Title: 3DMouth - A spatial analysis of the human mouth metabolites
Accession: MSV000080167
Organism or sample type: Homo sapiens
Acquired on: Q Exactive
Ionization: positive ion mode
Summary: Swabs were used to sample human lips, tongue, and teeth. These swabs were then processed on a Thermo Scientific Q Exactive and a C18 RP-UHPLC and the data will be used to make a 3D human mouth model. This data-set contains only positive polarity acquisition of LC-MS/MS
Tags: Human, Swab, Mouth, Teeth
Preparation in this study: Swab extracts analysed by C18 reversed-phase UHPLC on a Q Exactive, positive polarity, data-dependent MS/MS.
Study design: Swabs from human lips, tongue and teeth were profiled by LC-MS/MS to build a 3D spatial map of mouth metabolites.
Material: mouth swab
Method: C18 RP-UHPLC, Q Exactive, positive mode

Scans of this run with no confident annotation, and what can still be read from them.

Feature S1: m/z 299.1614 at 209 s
83.086 [34] C6H11+ / 89.061 [3] / 98.985 [17] H4O4P+ / 101.096 [46] C6H13O+ (piece *CCOCCCC) / 102.093 [5] / 102.101 [3] / 123.118 [4] C9H15+ / 125.001 [3] / 143.012 [18] / 199.073 [100] C6H16O5P+ (piece *OP(=O)(O)OCCOCCCC)
200.079 [11] / 213.077 [3] / 217.911 [3] / 259.089 [3]
Identity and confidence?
[M+H]+ of C12H27O6P, probably Bis(2-butoxyethyl) hydrogen phosphate, CCCCOCCOP(=O)(O)OCCOCCCC. Class: Organic phosphoric acids and derivatives. Confidence 0.78.
Chance of each structure for C12H27O6P [M+H]+: Bis(2-butoxyethyl) hydrogen phosphate, CCCCOCCOP(=O)(O)OCCOCCCC (0.78) | not listed (0.22)

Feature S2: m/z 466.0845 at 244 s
100.852 [6] / 108.046 [9] C6H6NO+ / 123.835 [5] / 134.148 [6] / 154.062 [7] C6H8N3O2+ (piece *Nc1cc(OC)nc(OC)n1) / 155.071 [24] C8H11O3+ / 156.011 [55] C6H6NO2S+ (piece *S(=O)(=O)c1ccc(N)cc1) / 156.079 [40] / 243.091 [11] / 310.076 [14]
409.720 [6] / 466.085 [100] precursor
Which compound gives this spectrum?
[M+H]+ of C18H19N5O6S2, probably COc1cc(NS(=O)(=O)c2ccc(NS(=O)(=O)c3ccc(N)cc3)cc2)nc(OC)n1. Class: Benzene and substituted derivatives. Confidence 0.74.
Chance of each structure for C18H19N5O6S2 [M+H]+: COc1cc(NS(=O)(=O)c2ccc(NS(=O)(=O)c3ccc(N)cc3)cc2)nc(OC)n1 (0.74) | not listed (0.26)

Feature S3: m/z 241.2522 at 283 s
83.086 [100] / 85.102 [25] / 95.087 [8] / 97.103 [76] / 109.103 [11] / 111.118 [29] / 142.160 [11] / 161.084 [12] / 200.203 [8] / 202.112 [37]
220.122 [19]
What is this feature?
Small ions: 111.118 C8H15+, 85.102 C6H13+, 83.086 C6H11+.

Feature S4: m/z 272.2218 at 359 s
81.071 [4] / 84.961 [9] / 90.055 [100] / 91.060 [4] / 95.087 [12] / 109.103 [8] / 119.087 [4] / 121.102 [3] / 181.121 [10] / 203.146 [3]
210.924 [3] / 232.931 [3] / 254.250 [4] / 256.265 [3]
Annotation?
Best ion formula, uncertain: C15H30NO3+. This spectrum alone may not be enough to confirm it. Confidence 0.69.

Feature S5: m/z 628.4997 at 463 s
85.102 [9] C6H13+ / 87.045 [7] C4H7O2+ / 89.060 [100] C4H9O2+ / 94.865 [5] / 133.086 [64] C6H13O3+ / 177.113 [19] C8H17O4+ / 227.967 [5] / 301.144 [9] / 351.254 [10] / 537.918 [6]
548.314 [6]
Which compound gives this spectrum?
[M+NH4]+ of C32H66O10; a weak lead is CCCCCCCCCCCCCCOCCOCCOCCOCCOCCOCCOCCOCCOCCO or something close to it. Class: Organooxygen compounds. Confidence 0.64.
Chance of each structure for C32H66O10 [M+NH4]+: CCCCCCCCCCCCCCOCCOCCOCCOCCOCCOCCOCCOCCOCCO (0.64) | not listed (0.36)

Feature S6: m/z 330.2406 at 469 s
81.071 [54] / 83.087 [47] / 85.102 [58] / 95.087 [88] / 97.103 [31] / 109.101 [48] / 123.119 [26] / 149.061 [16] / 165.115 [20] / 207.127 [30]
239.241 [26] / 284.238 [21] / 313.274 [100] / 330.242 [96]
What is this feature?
Small ions: 109.101 C8H13+, 85.102 C6H13+, 81.071 C6H9+.

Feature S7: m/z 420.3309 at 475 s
171.117 [4] / 171.138 [100] C10H19O2+ / 172.144 [13] / 375.250 [11]
What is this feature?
Best ion formula, uncertain: C22H46NO6+. Confidence 0.87.

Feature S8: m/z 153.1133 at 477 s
85.077 [10] C4H9N2+ (C3H4N2 lost) / 89.002 [14] / 95.062 [17] / 109.078 [14] / 110.072 [20] C5H8N3+ (C2H5N lost) / 111.080 [13] / 111.093 [41] / 112.087 [80] C5H10N3+ (C2H3N lost) / 113.108 [17] C6H13N2+ (CN2 lost) / 113.964 [10]
114.103 [17] C5H12N3+ (C2HN lost) / 126.103 [10] C6H12N3+ (HCN lost) / 136.087 [19] C7H10N3+ (NH3 lost) / 153.113 [100] precursor
What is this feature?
Ion formula C7H13N4+; adduct and structure open. This scan alone may not settle the call. Confidence 0.98.

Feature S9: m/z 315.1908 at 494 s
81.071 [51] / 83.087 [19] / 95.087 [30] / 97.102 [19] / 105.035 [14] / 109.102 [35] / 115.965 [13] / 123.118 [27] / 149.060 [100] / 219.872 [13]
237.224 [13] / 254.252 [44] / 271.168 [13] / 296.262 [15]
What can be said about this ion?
Small ions: 123.118 C9H15+.

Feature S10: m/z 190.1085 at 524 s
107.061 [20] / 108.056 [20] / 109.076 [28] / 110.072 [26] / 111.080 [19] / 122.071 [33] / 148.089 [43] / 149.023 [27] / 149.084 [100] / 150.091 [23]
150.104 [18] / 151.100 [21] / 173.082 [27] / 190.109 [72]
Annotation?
Ion formula C9H12N5+; adduct and structure open. This scan alone may not settle the call.

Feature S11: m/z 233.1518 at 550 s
109.076 [51] C6H9N2+ / 110.072 [55] C5H8N3+ / 111.092 [50] C6H11N2+ / 112.087 [61] C5H10N3+ / 122.072 [44] C6H8N3+ / 124.087 [50] C6H10N3+ / 136.087 [42] C7H10N3+ (C4H7N3 lost) / 149.082 [49] C7H9N4+ (C4H8N2 lost) / 150.102 [63] C8H12N3+ (C3H5N3 lost) / 151.098 [85] C7H11N4+ (C4H6N2 lost)
175.098 [58] C9H11N4+ (C2H6N2 lost) / 190.109 [42] C9H12N5+ (C2H5N lost) / 192.125 [50] C9H14N5+ (C2H3N lost) / 233.152 [100] precursor
What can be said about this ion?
Best ion formula, uncertain: C11H17N6+. Another ion of the same compound would help confirm this. Confidence 0.80.

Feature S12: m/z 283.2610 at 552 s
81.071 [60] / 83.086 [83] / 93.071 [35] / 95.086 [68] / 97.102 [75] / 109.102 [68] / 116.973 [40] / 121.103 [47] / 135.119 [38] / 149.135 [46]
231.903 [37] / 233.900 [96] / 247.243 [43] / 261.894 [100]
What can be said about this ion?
Small ions: 83.086 C6H11+.

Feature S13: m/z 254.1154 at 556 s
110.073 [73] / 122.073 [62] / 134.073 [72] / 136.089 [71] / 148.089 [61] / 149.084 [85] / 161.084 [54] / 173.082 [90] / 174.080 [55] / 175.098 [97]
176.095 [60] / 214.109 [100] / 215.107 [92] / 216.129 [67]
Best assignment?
Mass differences fit C5H8O4 to 122.073.

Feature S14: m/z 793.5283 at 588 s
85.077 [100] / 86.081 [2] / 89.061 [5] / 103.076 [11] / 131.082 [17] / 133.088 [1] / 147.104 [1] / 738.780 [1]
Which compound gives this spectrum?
Small ions: 131.082 C5H11N2O2+, 103.076 C5H11O2+, 85.077 C4H9N2+.

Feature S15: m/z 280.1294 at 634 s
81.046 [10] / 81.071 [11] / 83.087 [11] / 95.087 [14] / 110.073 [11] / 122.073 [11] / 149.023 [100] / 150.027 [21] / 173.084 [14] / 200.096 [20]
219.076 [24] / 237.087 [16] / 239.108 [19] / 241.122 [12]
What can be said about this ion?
Formula candidates: C13H18N3O4+ (55% of fragment height).

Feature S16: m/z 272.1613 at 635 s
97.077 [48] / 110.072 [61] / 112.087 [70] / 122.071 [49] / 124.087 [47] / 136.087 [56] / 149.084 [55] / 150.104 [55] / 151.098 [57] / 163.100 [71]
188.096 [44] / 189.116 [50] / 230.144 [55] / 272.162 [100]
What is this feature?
Small ions: 136.087 C7H10N3+, 124.087 C6H10N3+, 122.071 C6H8N3+, 112.087 C5H10N3+, 110.072 C5H8N3+, 97.077 C5H9N2+. Formula candidates: C12H22N3O4+ (71% of fragment height).

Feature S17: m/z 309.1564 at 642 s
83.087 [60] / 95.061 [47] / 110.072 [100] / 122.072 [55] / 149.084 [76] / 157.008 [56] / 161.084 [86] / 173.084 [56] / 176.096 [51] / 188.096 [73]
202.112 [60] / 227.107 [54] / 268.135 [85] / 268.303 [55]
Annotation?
Small ions: 110.072 C5H8N3+, 95.061 C5H7N2+.
